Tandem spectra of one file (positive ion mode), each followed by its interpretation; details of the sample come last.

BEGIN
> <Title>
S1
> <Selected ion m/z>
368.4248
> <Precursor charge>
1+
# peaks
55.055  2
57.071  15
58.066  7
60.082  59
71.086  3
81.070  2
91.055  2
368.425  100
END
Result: Tentatively docosyl(trimethyl)azanium, CCCCCCCCCCCCCCCCCCCCCC[N+](C)(C)C or a related isomer (C25H54N, [M]+). Observed at 564 s. Collision energy 60.
Structure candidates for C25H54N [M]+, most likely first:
- docosyl(trimethyl)azanium, CCCCCCCCCCCCCCCCCCCCCC[N+](C)(C)C 45%
- other 55%

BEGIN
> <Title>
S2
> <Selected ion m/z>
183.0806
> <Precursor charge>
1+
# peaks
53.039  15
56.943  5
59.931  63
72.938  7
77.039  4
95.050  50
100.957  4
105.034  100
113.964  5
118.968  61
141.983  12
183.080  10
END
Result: Mass differences fit C6H6 to 105.034. Main product ions: 105.034 C7H5O+, 95.050 C6H7O+, 77.039 C6H5+, 53.039 C4H5+. Likely Benzophenone, O=C(c1ccccc1)c1ccccc1 (C13H10O, [M+H]+). Likely class: Benzene and substituted derivatives. Observed at 520 s. Collision energy 60.
Structure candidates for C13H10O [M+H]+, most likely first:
- Benzophenone, O=C(c1ccccc1)c1ccccc1 89%
- other 11%

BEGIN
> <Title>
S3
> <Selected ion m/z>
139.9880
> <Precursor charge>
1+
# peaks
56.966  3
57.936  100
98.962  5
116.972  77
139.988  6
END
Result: Reads as inorganic or metal-containing ion. Observed at 529 s. Collision energy 60.

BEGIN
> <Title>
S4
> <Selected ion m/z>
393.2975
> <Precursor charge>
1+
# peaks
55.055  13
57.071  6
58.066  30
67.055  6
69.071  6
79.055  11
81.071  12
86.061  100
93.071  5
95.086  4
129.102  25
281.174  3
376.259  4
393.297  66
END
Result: Low-mass fragments fit 86.061 C4H8NO+, 81.071 C6H9+, 79.055 C6H7+. Observed at 613 s. Collision energy 60.

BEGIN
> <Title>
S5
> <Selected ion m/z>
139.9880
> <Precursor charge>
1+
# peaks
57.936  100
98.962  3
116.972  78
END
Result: Reads as inorganic or metal-containing ion. Observed at 615 s. Collision energy 60.

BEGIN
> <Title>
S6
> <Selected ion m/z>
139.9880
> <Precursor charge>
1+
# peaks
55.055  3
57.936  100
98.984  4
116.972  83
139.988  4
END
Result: Reads as inorganic or metal-containing ion. Observed at 580 s. Collision energy 60.

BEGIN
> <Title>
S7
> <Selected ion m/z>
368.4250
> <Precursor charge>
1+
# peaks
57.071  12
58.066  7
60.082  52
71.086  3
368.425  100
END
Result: Tentatively docosyl(trimethyl)azanium, CCCCCCCCCCCCCCCCCCCCCC[N+](C)(C)C or a related isomer (C25H54N, [M]+). Likely class: Organonitrogen compounds. Observed at 587 s. Collision energy 60.
Structure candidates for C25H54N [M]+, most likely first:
- docosyl(trimethyl)azanium, CCCCCCCCCCCCCCCCCCCCCC[N+](C)(C)C 46%
- other 54%

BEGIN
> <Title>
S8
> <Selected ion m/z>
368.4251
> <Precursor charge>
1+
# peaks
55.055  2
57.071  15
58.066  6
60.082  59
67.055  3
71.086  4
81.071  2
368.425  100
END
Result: Tentatively docosyl(trimethyl)azanium, CCCCCCCCCCCCCCCCCCCCCC[N+](C)(C)C or a related isomer (C25H54N, [M]+). Observed at 551 s. Collision energy 60.
Structure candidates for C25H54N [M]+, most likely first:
- docosyl(trimethyl)azanium, CCCCCCCCCCCCCCCCCCCCCC[N+](C)(C)C 45%
- other 55%

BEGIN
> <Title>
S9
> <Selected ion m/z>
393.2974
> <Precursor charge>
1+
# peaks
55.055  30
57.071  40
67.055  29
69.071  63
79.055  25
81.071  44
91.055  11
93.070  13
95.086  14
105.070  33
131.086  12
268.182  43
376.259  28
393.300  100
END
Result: C22H42NaO4+; most likely C22H42O4 as [M+Na]+. No structure assigned. Observed at 527 s. Collision energy 60.

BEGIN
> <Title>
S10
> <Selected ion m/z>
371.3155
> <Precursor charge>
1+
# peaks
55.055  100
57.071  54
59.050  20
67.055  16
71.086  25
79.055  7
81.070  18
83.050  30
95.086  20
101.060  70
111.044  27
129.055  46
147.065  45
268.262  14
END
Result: [M+H]+ of C22H42O4; best candidate, uncertain: Di(2-ethylhexyl) adipate, CCCCC(CC)COC(=O)CCCCC(=O)OCC(CC)CCCC. Observed at 542 s. Collision energy 60.
Structure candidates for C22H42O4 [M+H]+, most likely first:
- Di(2-ethylhexyl) adipate, CCCCC(CC)COC(=O)CCCCC(=O)OCC(CC)CCCC 55%
- other 45%

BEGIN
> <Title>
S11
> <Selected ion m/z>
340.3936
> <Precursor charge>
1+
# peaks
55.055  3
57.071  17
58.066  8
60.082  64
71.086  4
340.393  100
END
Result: C23H50N+; most likely C23H50N as [M]+. No structure assigned. Observed at 540 s. Collision energy 60.
Structure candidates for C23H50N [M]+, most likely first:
- Eicosyltrimethylammonium, CCCCCCCCCCCCCCCCCCCC[N+](C)(C)C 30%
- CC(C)CCCC(C)CCCC(C)CCCC(C)CC[N+](C)(C)C 4%
- other 66%

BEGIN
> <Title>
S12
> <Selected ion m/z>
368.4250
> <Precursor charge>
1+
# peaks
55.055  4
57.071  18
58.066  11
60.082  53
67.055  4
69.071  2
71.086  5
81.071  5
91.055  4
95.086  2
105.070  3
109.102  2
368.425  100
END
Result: Tentatively docosyl(trimethyl)azanium, CCCCCCCCCCCCCCCCCCCCCC[N+](C)(C)C or a related isomer (C25H54N, [M]+). Likely class: Organonitrogen compounds. Observed at 538 s. Collision energy 60.
Structure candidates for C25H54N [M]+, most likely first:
- docosyl(trimethyl)azanium, CCCCCCCCCCCCCCCCCCCCCC[N+](C)(C)C 44%
- other 56%

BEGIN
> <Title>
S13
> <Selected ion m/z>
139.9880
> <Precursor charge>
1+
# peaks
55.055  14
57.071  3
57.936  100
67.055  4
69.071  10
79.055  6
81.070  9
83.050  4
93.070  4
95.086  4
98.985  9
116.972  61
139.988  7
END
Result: Reads as inorganic or metal-containing ion. Observed at 559 s. Collision energy 60.

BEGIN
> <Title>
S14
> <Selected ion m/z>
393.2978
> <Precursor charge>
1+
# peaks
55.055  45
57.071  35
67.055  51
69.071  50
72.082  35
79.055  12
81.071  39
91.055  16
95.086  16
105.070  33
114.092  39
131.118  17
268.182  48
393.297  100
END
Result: Low-mass fragments fit 114.092 C6H12NO+, 105.070 C8H9+, 95.086 C7H11+, 91.055 C7H7+, 81.071 C6H9+, 72.082 C4H10N+, 69.071 C5H9+. Observed at 561 s. Collision energy 60.

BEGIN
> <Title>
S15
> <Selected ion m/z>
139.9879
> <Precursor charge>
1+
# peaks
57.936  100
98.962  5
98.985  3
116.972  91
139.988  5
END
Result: Reads as inorganic or metal-containing ion. Observed at 604 s. Collision energy 60.

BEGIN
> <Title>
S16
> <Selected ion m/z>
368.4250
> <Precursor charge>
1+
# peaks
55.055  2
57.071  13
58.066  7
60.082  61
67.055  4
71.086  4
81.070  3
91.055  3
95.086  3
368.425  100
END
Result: Tentatively docosyl(trimethyl)azanium, CCCCCCCCCCCCCCCCCCCCCC[N+](C)(C)C or a related isomer (C25H54N, [M]+). Likely class: Organonitrogen compounds. Observed at 608 s. Collision energy 60.
Structure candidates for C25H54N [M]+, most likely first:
- docosyl(trimethyl)azanium, CCCCCCCCCCCCCCCCCCCCCC[N+](C)(C)C 45%
- other 55%

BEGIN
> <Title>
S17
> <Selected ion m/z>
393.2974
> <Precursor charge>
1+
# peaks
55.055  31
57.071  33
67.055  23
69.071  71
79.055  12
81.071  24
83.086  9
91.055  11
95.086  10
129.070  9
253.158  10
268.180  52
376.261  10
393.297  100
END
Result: Fragment formulas: 69.071 C5H9+, 57.071 C4H9+. C22H42NaO4+; most likely C22H42O4 as [M+Na]+. No structure assigned. Observed at 538 s. Collision energy 60.

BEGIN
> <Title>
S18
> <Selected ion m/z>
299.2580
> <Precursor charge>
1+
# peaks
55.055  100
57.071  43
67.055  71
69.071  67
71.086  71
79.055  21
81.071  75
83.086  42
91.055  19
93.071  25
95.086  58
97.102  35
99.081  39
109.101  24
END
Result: Peaks explained: 81.071 C6H9+, 71.086 C5H11+, 67.055 C5H7+, 55.055 C4H7+. C18H35O3+; most likely C18H34O3 as [M+H]+. No structure assigned. Observed at 566 s. Collision energy 60.
Structure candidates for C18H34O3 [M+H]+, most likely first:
- 9-Oxooctadecanoic acid, CCCCCCCCCC(=O)CCCCCCCC(=O)O 30%
- 10-Oxooctadecanoic acid, CCCCCCCCC(=O)CCCCCCCCC(=O)O 5%
- FA 18:1+1O, CCCCCCCCC1OC1CCCCCCCC(=O)O 4%
- other 61%

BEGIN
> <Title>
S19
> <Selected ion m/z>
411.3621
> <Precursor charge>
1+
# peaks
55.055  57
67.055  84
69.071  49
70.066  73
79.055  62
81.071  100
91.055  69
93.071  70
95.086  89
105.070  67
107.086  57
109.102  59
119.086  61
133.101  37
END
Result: Low-mass fragments fit 105.070 C8H9+, 95.086 C7H11+, 93.071 C7H9+, 91.055 C7H7+, 81.071 C6H9+, 79.055 C6H7+, 70.066 C4H8N+, 67.055 C5H7+. Observed at 600 s. Collision energy 60.

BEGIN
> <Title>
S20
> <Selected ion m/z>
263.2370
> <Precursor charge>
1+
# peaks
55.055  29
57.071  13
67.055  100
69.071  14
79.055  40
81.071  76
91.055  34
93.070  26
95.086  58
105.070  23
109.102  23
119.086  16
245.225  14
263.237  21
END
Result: Composition C18H31O+; not identified further. Observed at 522 s. Collision energy 60.

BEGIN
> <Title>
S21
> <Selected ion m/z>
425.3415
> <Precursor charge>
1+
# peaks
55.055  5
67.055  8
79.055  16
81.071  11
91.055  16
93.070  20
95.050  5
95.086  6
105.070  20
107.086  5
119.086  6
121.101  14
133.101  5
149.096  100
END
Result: Tentatively alpha-Tocotrienol, CC(C)=CCCC(C)=CCCC(C)=CCCC1(C)CCc2c(C)c(O)c(C)c(C)c2O1 or a related isomer (C29H44O2, [M+H]+). Observed at 551 s. Collision energy 60.
Structure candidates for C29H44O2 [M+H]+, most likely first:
- alpha-Tocotrienol, CC(C)=CCCC(C)=CCCC(C)=CCCC1(C)CCc2c(C)c(O)c(C)c(C)c2O1 35%
- CC(=CCCC(C)=CCCC(C)=CCCC1(C)CCc2c(C)cc(C)c(C)c2O1)CO (in silico) 5%
- other 60%

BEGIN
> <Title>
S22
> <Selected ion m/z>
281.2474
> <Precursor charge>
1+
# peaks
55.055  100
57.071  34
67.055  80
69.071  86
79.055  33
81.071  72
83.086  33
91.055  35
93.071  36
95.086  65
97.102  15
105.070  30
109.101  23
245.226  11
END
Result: Mass differences fit 2 H2O to 245.226. Composition C18H33O2+; not identified further. Observed at 522 s. Collision energy 60.

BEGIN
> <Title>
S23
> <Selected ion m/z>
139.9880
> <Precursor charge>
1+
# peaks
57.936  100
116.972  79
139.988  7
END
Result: Reads as inorganic or metal-containing ion. Observed at 593 s. Collision energy 60.

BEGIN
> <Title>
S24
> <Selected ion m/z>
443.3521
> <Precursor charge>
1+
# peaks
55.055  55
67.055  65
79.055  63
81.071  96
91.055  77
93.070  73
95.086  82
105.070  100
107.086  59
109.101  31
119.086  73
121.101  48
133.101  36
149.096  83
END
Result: C29H47O3+; most likely C29H46O3 as [M+H]+. No structure assigned. Observed at 525 s. Collision energy 60.

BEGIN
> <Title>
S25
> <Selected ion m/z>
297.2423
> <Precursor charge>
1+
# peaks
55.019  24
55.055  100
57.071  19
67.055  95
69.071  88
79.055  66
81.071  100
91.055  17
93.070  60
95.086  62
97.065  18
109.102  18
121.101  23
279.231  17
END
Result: Peaks explained: 81.071 C6H9+, 69.071 C5H9+, 67.055 C5H7+, 55.055 C4H7+. A weak lead: FA 18:2;O, C18H32O3, [M+H]+. Observed at 534 s. Collision energy 60.

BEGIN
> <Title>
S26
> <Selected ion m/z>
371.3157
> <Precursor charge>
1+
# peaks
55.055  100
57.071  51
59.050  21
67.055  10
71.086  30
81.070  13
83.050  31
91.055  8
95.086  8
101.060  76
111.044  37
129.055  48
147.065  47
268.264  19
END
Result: [M+H]+ of C22H42O4; best candidate, uncertain: Di(2-ethylhexyl) adipate, CCCCC(CC)COC(=O)CCCCC(=O)OCC(CC)CCCC. Observed at 566 s. Collision energy 60.
Structure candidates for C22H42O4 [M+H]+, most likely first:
- Di(2-ethylhexyl) adipate, CCCCC(CC)COC(=O)CCCCC(=O)OCC(CC)CCCC 55%
- other 45%

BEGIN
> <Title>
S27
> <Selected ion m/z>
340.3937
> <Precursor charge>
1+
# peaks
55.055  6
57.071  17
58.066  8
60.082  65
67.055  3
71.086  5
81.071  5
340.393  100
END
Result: Fragments: 60.082 C3H10N+, 57.071 C4H9+. C23H50N+; most likely C23H50N as [M]+. No structure assigned. Observed at 572 s. Collision energy 60.
Structure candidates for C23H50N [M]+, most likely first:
- Eicosyltrimethylammonium, CCCCCCCCCCCCCCCCCCCC[N+](C)(C)C 30%
- CC(C)CCCC(C)CCCC(C)CCCC(C)CC[N+](C)(C)C 4%
- other 66%

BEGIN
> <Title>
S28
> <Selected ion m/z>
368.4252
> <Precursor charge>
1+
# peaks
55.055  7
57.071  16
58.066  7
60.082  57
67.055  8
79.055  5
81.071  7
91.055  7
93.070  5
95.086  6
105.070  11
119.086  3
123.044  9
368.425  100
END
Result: Tentatively docosyl(trimethyl)azanium, CCCCCCCCCCCCCCCCCCCCCC[N+](C)(C)C or a related isomer (C25H54N, [M]+). Likely class: Organonitrogen compounds. Observed at 525 s. Collision energy 60.
Structure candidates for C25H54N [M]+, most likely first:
- docosyl(trimethyl)azanium, CCCCCCCCCCCCCCCCCCCCCC[N+](C)(C)C 43%
- other 57%

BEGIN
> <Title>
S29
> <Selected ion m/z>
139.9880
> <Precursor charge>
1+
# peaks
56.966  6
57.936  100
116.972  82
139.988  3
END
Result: Reads as inorganic or metal-containing ion. Observed at 518 s. Collision energy 60.

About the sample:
Organism: Rattus norvegicus
Acquired on: Thermo Q Exactive Orbitrap
Preparation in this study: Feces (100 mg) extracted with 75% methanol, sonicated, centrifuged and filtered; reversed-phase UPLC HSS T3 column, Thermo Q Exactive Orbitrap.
Material: feces
Treatment: Rhododendron molle extract
Time: 2 weeks
Health: CCl4-induced liver fibrosis
Dose: 0.07875 g/kg body weight
Data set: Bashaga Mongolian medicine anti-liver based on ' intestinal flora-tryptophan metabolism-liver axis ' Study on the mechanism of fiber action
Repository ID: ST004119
